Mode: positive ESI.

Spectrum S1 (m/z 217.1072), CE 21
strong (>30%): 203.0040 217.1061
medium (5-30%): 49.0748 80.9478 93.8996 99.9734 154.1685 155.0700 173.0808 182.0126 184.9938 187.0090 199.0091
No annotation. The spectrum may be mixed. Observed at 172 s.

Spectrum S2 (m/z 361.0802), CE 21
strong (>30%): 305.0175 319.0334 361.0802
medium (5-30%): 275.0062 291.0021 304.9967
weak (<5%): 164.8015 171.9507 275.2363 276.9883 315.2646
Likely metal adduct ion. Observed at 172 s.

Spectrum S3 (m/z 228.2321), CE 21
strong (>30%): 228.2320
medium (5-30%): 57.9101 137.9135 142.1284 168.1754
C14H30NO+; most likely C14H29NO as [M+H]+. No structure assigned. Observed at 172 s.

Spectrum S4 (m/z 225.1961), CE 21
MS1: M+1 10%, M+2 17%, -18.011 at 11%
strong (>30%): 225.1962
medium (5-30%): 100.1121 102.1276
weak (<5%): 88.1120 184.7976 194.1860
C13H25N2O+; most likely C13H24N2O as [M+H]+. No structure assigned. Observed at 173 s.
Peak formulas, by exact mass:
88.1120 C5H14N+
100.1121 C6H14N+
102.1276 C6H16N+
225.1962 precursor
Candidates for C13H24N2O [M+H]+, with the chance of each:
Dicyclohexylurea, O=C(NC1CCCCC1)NC1CCCCC1 41%
none of these 59%

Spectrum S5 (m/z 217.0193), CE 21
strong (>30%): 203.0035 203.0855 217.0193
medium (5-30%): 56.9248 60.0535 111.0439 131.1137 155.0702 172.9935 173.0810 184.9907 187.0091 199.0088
Losses from the precursor: H2O to 199.0088, CH2O to 187.0091. Observed at 171 s.

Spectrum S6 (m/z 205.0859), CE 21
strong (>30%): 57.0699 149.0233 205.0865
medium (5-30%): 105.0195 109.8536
Ion formula C12H13O3+; adduct and structure open. Observed at 172 s.
Peak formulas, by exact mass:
57.0699 C4H9+
149.0233 C8H5O3+ (C4H8 lost)
205.0865 precursor
Candidates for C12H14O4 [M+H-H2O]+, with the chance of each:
Diethyl phthalate, CCOC(=O)c1ccccc1C(=O)OCC 30%
Monobutyl phthalate, CCCCOC(=O)c1ccccc1C(=O)O 6%
none of these 64%

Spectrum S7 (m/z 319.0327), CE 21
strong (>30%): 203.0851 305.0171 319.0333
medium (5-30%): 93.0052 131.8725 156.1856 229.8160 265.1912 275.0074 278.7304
Formula candidates: C16H16BrO2+ (score 0.63, explains 52%). If C16H16BrO2+: main product ions: 305.0171 C15H14BrO2+, 275.0074 C14H12BrO+, 203.0851 C16H11+. Observed at 171 s.

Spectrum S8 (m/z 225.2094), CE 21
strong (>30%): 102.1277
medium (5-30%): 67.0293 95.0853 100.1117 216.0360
No confident match or formula. The spectrum may be mixed. Observed at 171 s.

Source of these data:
Organism or sample type: Homo sapiens; human cytomegalovirus
Instrument: Thermo Orbitrap Exploris 240
Preparation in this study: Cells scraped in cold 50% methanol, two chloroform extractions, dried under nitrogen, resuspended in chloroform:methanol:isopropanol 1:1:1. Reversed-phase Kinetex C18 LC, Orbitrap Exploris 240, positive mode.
Sample metadata: method: positive mode, reversed phase C18; time: 72 hours post infection; strain: primary human foreskin fibroblasts (HFF); treatment: HCMV infection with vehicle (water); material: cultured primary fibroblast cells
Project: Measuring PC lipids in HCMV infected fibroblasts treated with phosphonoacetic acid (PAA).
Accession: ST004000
